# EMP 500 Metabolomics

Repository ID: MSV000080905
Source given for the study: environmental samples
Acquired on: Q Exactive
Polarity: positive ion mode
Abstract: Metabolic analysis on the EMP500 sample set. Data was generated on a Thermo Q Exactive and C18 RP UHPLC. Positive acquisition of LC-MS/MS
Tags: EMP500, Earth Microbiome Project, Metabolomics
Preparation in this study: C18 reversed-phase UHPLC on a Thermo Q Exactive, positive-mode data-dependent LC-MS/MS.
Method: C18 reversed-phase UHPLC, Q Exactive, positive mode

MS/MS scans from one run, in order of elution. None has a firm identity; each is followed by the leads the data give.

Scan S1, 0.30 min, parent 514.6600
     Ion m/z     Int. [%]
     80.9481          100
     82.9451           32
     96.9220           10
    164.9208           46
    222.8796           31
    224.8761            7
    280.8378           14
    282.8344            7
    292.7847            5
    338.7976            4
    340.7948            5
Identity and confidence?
Likely inorganic or metal-containing ion. Confidence 0.65.

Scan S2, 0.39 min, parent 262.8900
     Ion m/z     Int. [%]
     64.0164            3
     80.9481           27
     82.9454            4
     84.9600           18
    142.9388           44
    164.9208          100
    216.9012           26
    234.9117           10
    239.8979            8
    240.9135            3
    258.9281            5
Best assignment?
Likely inorganic or metal-containing ion. Confidence 0.80.

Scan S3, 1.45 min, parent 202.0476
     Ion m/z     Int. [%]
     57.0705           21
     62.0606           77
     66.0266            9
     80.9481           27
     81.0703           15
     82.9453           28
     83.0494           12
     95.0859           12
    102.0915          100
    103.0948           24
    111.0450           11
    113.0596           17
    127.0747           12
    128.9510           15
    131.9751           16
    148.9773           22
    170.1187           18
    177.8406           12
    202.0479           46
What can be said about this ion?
Ion formula probably C9H9NNaO3+. Another ion of the same compound would help confirm this.

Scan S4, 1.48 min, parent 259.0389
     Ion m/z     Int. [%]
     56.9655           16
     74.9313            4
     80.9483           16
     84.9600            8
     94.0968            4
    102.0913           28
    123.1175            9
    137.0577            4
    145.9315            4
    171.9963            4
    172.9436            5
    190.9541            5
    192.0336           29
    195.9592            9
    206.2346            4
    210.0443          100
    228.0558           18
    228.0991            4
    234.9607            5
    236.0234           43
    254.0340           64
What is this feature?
Likely metal adduct ion. Confidence 0.66.

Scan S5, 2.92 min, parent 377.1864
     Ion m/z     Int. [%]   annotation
     57.0704           10      C4H9+
     59.0495            7     C3H7O+
     80.9482            8
     89.0601           12
     91.0544            6      C7H7+
    102.0908            5   C5H12NO+
    123.1166            6     C9H15+
    137.0709            7   C7H9N2O+
    231.8758            5
    233.2967            5
    281.1011          100
    282.1051            6
    283.0465            5
    303.1140           11 C19H15N2O2+ (C4H10O lost)
    317.1284           29 C20H17N2O2+ (C3H8O lost)
    331.1823            9 C22H23N2O+ (CH2O2 lost)
    345.0624           27
    359.1761           86 C23H23N2O2+ (H2O lost)
    360.1812            6
Annotation?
Ion C23H25N2O3+, likely [M+H]+ of C23H24N2O3; structure open. A better scan would help confirm this. Confidence 0.84.

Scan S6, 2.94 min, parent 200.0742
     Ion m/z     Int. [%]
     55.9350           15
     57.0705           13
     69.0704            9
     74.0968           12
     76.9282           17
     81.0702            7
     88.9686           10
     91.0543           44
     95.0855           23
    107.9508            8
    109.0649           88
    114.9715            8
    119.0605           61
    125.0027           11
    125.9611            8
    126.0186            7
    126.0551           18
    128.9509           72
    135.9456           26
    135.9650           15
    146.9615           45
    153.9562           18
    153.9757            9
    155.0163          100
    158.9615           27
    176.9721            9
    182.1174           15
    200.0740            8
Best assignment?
Ion C9H14NO2S+, likely [M+H]+ of C9H13NO2S; structure open. Much of the strong signal is not assigned to this ion.

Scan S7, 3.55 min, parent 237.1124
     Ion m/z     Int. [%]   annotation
     57.0704           36      C4H9+
     71.0494            2     C4H7O+
     81.0702            5      C6H9+
     83.0857            4     C6H11+
     95.0855            4     C7H11+
    107.0856            4     C8H11+
    109.0647            4     C7H9O+
    109.1017            3     C8H13+
    121.1013            5     C9H13+
    127.0754            4   C7H11O2+
    127.1117            5
    133.1010            4    C10H13+
    135.0809            4    C9H11O+
    145.1012            4 C11H13+ (C2H4O4 lost)
    151.1120            9 C10H15O+ (C3H2O3 lost)
    153.0914           10 C9H13O2+ (C4H4O2 lost)
    163.0397            4 C9H7O3+ (C4H10O lost)
    163.0576            4
    167.1435           41
    177.0735            5
    177.1279            2
    181.0862           12 C10H13O3+ (C3H4O lost)
    205.1229            6
    209.1543           12
    219.1025            9 C13H15O3+ (H2O lost)
    219.1381            5
    220.1463           11
    237.1120          100 C13H17O4+ (precursor)
Annotation?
Ion C13H17O4+, likely [M+H]+ of C13H16O4; structure open. Confidence 0.94.

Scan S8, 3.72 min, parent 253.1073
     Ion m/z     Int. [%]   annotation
     57.0705           79      C4H9+
     67.0546           11      C5H7+
     69.0702           23      C5H9+
     80.9479           22
     81.0700           32      C6H9+
     83.0857           10     C6H11+
     95.0857           47     C7H11+
     98.9839           10
    105.0699           12      C8H9+
    107.0857           33     C8H11+
    109.1010           35     C8H13+
    119.0859           22     C9H11+
    121.1011           27     C9H13+
    123.0806           10    C8H11O+
    123.1171           11     C9H15+
    127.0761           10   C7H11O2+
    133.1012           25    C10H13+
    135.1169           12    C10H15+
    147.1168           21    C11H15+
    161.1324           30
    167.0464           11
    175.1476           11
    177.1647           12
    203.1801           50
    235.0964           10 C13H15O4+ (H2O lost)
    235.1332          100
    235.1688           19
    253.1078           41 C13H17O5+ (precursor)
Identity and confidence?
Ion formula probably C13H17O5+. Confidence 0.57.

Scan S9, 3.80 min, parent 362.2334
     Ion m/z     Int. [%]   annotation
     51.9957            4
     57.0705           35      C4H9+
     58.0657            5     C3H8N+
     81.0701            5      C6H9+
     83.0865            4     C6H11+
     95.0858            5     C7H11+
    102.0917            7   C5H12NO+
    109.0867            5
    121.1011            7     C9H13+
    123.1090            5
    123.1172           29     C9H15+
    126.0922            4
    149.0240            5    C8H5O3+
    151.1428            5
    165.1154           21 C10H15NO+•
    166.1229          100  C10H16NO+
    202.1079            5  C9H16NO4+
    277.1418            6
    343.1925            6
    345.1687            6
Best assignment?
Ion formula probably C21H32NO4+. Confidence 0.68.

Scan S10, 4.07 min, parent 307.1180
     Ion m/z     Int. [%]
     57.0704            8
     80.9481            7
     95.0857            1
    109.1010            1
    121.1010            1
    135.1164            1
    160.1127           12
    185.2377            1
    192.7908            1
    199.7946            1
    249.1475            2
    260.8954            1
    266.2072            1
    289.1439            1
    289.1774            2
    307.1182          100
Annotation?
Low-mass fragments fit 160.1127 C11H14N+, 135.1164 C10H15+, 121.1010 C9H13+, 109.1010 C8H13+, 95.0857 C7H11+, 57.0704 C4H9+.

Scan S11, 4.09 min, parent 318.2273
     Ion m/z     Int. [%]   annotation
     55.0547           12      C4H7+
     55.0807           10
     57.0703          100      C4H9+
     69.0704           11      C5H9+
     70.0658           13     C4H8N+
     74.0968           13    C4H12N+
     80.9482           49
     81.0702           16      C6H9+
     82.9450           11
     83.0861           16     C6H11+
     87.9594           14
     95.0858           25     C7H11+
    101.1012           11
    106.0864           59  C4H12NO2+
    109.1014           16     C8H13+
    121.0876           12
    121.1016           22     C9H13+
    123.1173           26     C9H15+
    130.8397           14
    232.8478           13
    249.1854           51
    283.2008           15
    300.1962           61
    301.1828           18
What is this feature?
Ion formula probably C16H32NO5+. Another ion of the same compound would help confirm this. Confidence 0.86.

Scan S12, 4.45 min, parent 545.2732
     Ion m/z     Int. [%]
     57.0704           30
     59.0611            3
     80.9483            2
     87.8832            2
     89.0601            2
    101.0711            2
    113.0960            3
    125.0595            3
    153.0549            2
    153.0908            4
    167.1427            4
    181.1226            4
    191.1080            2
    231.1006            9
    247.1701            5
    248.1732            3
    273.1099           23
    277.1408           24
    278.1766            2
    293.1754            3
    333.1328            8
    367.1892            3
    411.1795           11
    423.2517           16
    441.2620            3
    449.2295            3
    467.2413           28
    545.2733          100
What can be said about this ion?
Low-mass fragments fit 153.0549 C8H9O3+, 101.0711 C4H9N2O+, 89.0601 C4H9O2+, 59.0611 C2H7N2+, 57.0704 C4H9+. Tentative formulas, best first: C28H42NaO9+, score 0.14.

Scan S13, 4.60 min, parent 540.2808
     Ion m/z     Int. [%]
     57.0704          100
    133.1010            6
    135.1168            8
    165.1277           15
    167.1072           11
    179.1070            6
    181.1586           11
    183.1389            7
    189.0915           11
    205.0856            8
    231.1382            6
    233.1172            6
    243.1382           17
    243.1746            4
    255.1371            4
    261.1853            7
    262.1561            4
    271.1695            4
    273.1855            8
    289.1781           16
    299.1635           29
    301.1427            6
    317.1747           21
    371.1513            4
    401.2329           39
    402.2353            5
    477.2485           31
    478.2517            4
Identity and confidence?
Tentative formulas, best first: C27H42NO10+, score 0.76. Assuming C27H42NO10+: peaks explained: 477.2485 C26H37O8+, 401.2329 C24H33O5+, 317.1747 C19H25O4+, 301.1427 C18H21O4+, 299.1635 C19H23O3+, 273.1855 C18H25O2+, 271.1695 C18H23O2+, 261.1853 C17H25O2+, 255.1371 C17H19O2+, 243.1746 C17H23O+, 243.1382 C16H19O2+, 233.1172 C14H17O3+, 231.1382 C15H19O2+, 205.0856 C12H13O3+, 189.0915 C12H13O2+, 183.1389 C11H19O2+, 181.1586 C12H21O+, 179.1070 C11H15O2+, 167.1072 C10H15O2+, 165.1277 C11H17O+, 135.1168 C10H15+, 133.1010 C10H13+, 57.0704 C4H9+.

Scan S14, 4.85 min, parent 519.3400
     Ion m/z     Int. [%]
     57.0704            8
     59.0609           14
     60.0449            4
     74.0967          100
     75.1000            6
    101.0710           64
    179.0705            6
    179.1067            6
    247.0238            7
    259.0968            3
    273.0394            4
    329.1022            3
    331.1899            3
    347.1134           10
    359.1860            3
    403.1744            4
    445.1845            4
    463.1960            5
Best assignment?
Low-mass fragments fit 101.0710 C4H9N2O+, 74.0967 C4H12N+, 59.0609 C2H7N2+, 57.0704 C4H9+.

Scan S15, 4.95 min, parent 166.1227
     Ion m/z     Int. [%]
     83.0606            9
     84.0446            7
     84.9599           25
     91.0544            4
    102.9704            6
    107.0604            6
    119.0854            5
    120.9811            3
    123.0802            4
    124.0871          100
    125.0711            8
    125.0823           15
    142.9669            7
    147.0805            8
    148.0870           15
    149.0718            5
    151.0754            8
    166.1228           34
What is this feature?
Ion formula probably C10H16NO+.

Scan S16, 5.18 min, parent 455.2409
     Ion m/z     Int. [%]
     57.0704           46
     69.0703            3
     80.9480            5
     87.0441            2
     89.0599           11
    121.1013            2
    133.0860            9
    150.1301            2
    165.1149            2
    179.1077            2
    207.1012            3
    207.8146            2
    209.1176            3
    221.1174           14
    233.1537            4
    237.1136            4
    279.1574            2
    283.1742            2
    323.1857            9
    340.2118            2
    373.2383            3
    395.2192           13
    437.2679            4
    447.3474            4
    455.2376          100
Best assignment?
Neutral losses: C2H4O2 to 395.2192. Low-mass fragments fit 89.0599 C4H9O2+, 69.0703 C5H9+, 57.0704 C4H9+. Often a marker: 89.0599 (polyethylene glycol unit); isomers are possible.

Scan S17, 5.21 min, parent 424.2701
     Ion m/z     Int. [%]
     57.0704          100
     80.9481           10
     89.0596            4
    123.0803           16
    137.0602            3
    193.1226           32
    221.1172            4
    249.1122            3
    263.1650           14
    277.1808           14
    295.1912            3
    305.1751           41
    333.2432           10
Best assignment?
Tentative formulas, best first: C23H38NO6+, score 0.74. Assuming C23H38NO6+: fragments: 333.2432 C21H33O3+, 305.1751 C18H25O4+, 277.1808 C17H25O3+, 263.1650 C16H23O3+, 193.1226 C12H17O2+, 123.0803 C8H11O+, 57.0704 C4H9+.

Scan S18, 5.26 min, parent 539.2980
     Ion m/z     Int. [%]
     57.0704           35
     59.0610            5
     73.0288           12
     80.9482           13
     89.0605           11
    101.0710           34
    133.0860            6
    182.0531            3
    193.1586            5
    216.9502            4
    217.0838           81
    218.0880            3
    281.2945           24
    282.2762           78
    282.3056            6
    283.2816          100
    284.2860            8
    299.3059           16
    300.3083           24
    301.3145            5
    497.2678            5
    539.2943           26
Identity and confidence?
Ion formula C30H44NaO7+; adduct and structure open. Another ion of the same compound would help confirm this. Much of the strong signal is not assigned to this ion.

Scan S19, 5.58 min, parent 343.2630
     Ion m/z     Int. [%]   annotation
     57.0704           24      C4H9+
     80.9481           27
     89.0598            1
    105.0337            1
    109.1015            1     C8H13+
    132.0443            2
    133.0857            1
    147.0806            1
    156.9463            1
    162.9072            4
    175.0753            6  C11H11O2+
    185.0960            1   C13H13O+
    231.1385            5  C15H19O2+
    241.1589            1   C17H21O+
    259.1685            2 C17H23O2+ (C6H12 lost)
    269.1532            2
    279.7826            1
    287.1637            5
    287.2002           16 C19H27O2+ (C4H8 lost)
    288.2047            1
    301.9671            1
    315.2329            1 C21H31O2+ (C2H4 lost)
    343.2636          100 C23H35O2+ (precursor)
Annotation?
Ion C23H35O2+, likely [M+H]+ of C23H34O2; structure open. Confidence 0.85.
